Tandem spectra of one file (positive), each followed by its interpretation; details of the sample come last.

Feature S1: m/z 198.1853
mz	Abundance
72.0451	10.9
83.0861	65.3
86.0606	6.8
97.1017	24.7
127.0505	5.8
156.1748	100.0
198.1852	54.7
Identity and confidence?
Likely formula C12H23NO ([M+H]+, ion C12H24NO+). Confidence 0.85. Observed at 231 s.
Annotated peaks: 198.1852 C12H24NO+ (precursor); 156.1748 C10H22N+; 97.1017 C7H13+; 86.0606 C4H8NO+; 83.0861 C6H11+; 72.0451 C3H6NO+

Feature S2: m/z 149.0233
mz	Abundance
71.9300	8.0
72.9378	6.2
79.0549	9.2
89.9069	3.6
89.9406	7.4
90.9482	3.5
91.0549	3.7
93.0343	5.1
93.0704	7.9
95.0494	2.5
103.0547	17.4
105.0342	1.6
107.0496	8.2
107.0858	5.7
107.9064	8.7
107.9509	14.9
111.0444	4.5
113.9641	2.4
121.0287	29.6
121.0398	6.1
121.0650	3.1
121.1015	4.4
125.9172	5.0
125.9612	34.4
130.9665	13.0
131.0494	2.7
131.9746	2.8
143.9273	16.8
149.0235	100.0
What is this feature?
Reads as inorganic or metal-containing ion. Confidence 0.80. Observed at 239 s.

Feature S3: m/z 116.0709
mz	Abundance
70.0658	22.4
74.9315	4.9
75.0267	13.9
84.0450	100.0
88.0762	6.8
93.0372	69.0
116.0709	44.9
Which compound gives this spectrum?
Likely formula C5H9NO2 ([M+H]+, ion C5H10NO2+). Confidence 0.87. Observed at 252 s.
Annotated peaks: 116.0709 C5H10NO2+ (precursor); 88.0762 C4H10NO+; 84.0450 C4H6NO+; 70.0658 C4H8N+

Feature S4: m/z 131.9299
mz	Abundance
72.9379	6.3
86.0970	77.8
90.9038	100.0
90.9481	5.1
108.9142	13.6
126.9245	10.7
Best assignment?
Reads as inorganic or metal-containing ion. Confidence 0.80. Observed at 252 s.

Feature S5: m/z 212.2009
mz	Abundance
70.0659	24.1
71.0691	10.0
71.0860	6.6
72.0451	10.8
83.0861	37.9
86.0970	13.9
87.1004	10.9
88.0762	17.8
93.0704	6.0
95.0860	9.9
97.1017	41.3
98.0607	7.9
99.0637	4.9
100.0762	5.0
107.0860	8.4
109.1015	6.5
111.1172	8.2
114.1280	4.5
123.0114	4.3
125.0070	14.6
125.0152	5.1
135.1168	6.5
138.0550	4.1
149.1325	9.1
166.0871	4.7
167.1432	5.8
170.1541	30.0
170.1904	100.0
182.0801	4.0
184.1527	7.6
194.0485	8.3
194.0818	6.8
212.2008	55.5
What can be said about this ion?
Likely formula C13H25NO ([M+H]+, ion C13H26NO+). Confidence 0.80. Observed at 259 s.
Annotated peaks: 212.2008 C13H26NO+ (precursor); 170.1904 C11H24N+; 170.1541 C10H20NO+; 167.1432 C11H19O+; 149.1325 C11H17+; 135.1168 C10H15+; 114.1280 C7H16N+; 111.1172 C8H15+; 109.1015 C8H13+; 107.0860 C8H11+; 100.0762 C5H10NO+; 98.0607 C5H8NO+; 97.1017 C7H13+; 95.0860 C7H11+; 93.0704 C7H9+; 88.0762 C4H10NO+; 86.0970 C5H12N+; 83.0861 C6H11+; 72.0451 C3H6NO+; 71.0860 C5H11+; 70.0659 C4H8N+
Possible structures for C13H25NO [M+H]+ (probability): 0.15 N-undec-10-enylacetamide, C=CCCCCCCCCCNC(C)=O; 0.85 none of these

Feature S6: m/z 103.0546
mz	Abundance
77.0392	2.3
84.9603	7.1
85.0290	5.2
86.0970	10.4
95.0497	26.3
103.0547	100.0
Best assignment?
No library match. Formula: undetermined. Small ions: 77.0392 C6H5+. Observed at 229 s.

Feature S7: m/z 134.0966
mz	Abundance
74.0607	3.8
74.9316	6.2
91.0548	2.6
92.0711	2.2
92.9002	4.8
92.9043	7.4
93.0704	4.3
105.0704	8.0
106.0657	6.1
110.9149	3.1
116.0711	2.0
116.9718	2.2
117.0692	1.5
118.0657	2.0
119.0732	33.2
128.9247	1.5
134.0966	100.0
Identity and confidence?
[M+H-H2O]+ of C9H13NO, probably Halostachine, CNCC(O)c1ccccc1. Confidence 0.81. Observed at 260 s.
Annotated peaks: 134.0966 C9H12N+ (precursor); 119.0732 C8H9N+•; 118.0657 C8H8N+; 117.0692 C9H9+; 106.0657 C7H8N+; 105.0704 C8H9+; 93.0704 C7H9+; 91.0548 C7H7+ benzyl/tropylium
Possible structures for C9H13NO [M+H-H2O]+ (probability): 0.81 Halostachine, CNCC(O)c1ccccc1; 0.19 none of these

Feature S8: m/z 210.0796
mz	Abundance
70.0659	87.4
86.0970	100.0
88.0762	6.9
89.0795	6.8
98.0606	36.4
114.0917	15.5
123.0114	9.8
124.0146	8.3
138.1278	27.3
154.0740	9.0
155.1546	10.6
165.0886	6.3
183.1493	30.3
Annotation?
Tentative composition C7H16NO4S+. Confidence 0.53. Observed at 253 s.
Annotated peaks: 123.0114 C3H7O3S+; 114.0917 C6H12NO+; 98.0606 C5H8NO+; 88.0762 C4H10NO+; 86.0970 C5H12N+; 70.0659 C4H8N+
Possible structures for C7H15NO4S [M+H]+ (probability): 0.18 3[N-Morpholino]propane sulfonic acid, O=S(=O)(O)CCCN1CCOCC1; 0.82 none of these

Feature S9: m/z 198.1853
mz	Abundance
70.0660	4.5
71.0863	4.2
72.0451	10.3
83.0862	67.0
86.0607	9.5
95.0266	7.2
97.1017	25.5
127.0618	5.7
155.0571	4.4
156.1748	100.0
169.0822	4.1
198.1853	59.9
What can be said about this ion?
Likely formula C12H23NO ([M+H]+, ion C12H24NO+). Confidence 0.84. Observed at 256 s.
Annotated peaks: 198.1853 C12H24NO+ (precursor); 156.1748 C10H22N+; 97.1017 C7H13+; 86.0607 C4H8NO+; 83.0862 C6H11+; 72.0451 C3H6NO+; 71.0863 C5H11+; 70.0660 C4H8N+

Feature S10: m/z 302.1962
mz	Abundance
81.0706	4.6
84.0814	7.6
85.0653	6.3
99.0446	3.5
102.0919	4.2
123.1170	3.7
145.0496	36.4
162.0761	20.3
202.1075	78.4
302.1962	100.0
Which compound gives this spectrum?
[M+H]+ of C15H27NO5, probably CC1(C)CC(O)CC(C)(C)N1CCOC(=O)CCC(=O)O. Confidence 0.73. Observed at 249 s.
Annotated peaks: 302.1962 C15H28NO5+ (precursor); 202.1075 C9H16NO4+; 162.0761 C6H12NO4+; 145.0496 C6H9O4+; 123.1170 C9H15+; 102.0919 C5H12NO+; 99.0446 C5H7O2+; 85.0653 C5H9O+; 84.0814 C5H10N+ tetrahydropyridinium (piperidine type); 81.0706 C6H9+
Possible structures for C15H27NO5 [M+H]+ (probability): 0.73 CC1(C)CC(O)CC(C)(C)N1CCOC(=O)CCC(=O)O; 0.27 none of these

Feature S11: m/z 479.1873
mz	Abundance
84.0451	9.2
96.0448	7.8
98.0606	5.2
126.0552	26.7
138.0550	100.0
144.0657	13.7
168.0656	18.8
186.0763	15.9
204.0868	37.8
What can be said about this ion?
Likely (NAG)(NAM)-None, CC(=O)NC1C(OC2C(CO)OC(O)C(NC(C)=O)C2OC(C)C(=O)O)OC(CO)C(O)C1O or a close isomer (C19H32N2O13, [M+H-H2O]+). Class: Organooxygen compounds. Confidence 0.82. Observed at 245 s.
Annotated peaks: 204.0868 C8H14NO5+; 186.0763 C8H12NO4+; 168.0656 C8H10NO3+; 144.0657 C6H10NO3+; 138.0550 C7H8NO2+; 126.0552 C6H8NO2+; 98.0606 C5H8NO+; 96.0448 C5H6NO+; 84.0451 C4H6NO+
Possible structures (probability): 0.26 (NAG)(NAM)-None, CC(=O)NC1C(OC2C(CO)OC(O)C(NC(C)=O)C2OC(C)C(=O)O)OC(CO)C(O)C1O as [M+H-H2O]+; 0.07 (NAG)(anNAM)-None, CC(=O)NC1C(OC2C3COC(O3)C(NC(C)=O)C2OC(C)C(=O)O)OC(CO)C(O)C1O as [M+H]+; 0.07 beta-MurNAc-(1->4)-GlcpNAc, CC(=O)NC1C(O)OC(CO)C(OC2OC(CO)C(O)C(OC(C)C(=O)O)C2NC(C)=O)C1O as [M+H-H2O]+; 0.03 CC(=O)NC1C(OC(=O)C(C)OC2C(O)C(CO)OC(O)C2NC(C)=O)OC(CO)C(O)C1O as [M+H-H2O]+; 0.57 none of these

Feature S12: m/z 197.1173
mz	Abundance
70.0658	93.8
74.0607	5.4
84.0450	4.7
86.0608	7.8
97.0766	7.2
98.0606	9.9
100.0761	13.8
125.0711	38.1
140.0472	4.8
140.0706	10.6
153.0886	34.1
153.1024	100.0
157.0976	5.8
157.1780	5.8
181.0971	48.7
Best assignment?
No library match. Formula: undetermined. Small ions: 157.0976 C7H13N2O2+, 153.1024 C8H13N2O+, 140.0706 C7H10NO2+, 125.0711 C6H9N2O+, 74.0607 C3H8NO+. Observed at 238 s.

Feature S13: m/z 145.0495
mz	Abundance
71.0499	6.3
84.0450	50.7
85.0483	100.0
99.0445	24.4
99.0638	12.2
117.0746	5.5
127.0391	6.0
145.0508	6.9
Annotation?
Composition C6H9O4+; not identified further. Observed at 264 s.

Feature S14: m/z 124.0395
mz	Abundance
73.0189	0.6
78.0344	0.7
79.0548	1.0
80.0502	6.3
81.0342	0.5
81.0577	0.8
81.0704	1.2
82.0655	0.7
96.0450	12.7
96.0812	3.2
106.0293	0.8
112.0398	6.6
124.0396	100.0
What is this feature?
Likely formula C6H5NO2 ([M+H]+, ion C6H6NO2+). Confidence 0.78. Observed at 243 s.
Annotated peaks: 124.0396 C6H6NO2+ (precursor); 106.0293 C6H4NO+; 96.0450 C5H6NO+; 81.0342 C5H5O+; 80.0502 C5H6N+; 78.0344 C5H4N+

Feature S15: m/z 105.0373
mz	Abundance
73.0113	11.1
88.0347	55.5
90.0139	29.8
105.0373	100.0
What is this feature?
Likely formula C4H8OS ([M+H]+, ion C4H9OS+). Confidence 0.88. Observed at 248 s.
Annotated peaks: 105.0373 C4H9OS+ (precursor); 73.0113 C3H5S+

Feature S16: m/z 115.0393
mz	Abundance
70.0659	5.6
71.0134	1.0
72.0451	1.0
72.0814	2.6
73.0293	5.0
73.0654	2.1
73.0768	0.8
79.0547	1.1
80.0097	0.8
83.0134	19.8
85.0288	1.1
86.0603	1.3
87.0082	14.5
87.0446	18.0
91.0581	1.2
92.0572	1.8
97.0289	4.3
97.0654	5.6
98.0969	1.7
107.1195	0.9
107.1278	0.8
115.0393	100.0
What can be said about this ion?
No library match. Formula: undetermined. Mass differences fit CO to 87.0446, C2H4 to 87.0082, CH4O to 83.0134, C2H2O to 73.0293. Small ions: 97.0289 C5H5O2+, 87.0446 C4H7O2+, 87.0082 C3H3O3+, 85.0288 C4H5O2+, 83.0134 C4H3O2+. Observed at 261 s.

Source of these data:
Source given for the study: Streptomyces
Instrument: Q Exactive
Study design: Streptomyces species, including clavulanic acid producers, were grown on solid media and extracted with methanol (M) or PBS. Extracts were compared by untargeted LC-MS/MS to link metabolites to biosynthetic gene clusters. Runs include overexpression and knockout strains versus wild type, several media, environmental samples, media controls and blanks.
Extract: methanol
Study: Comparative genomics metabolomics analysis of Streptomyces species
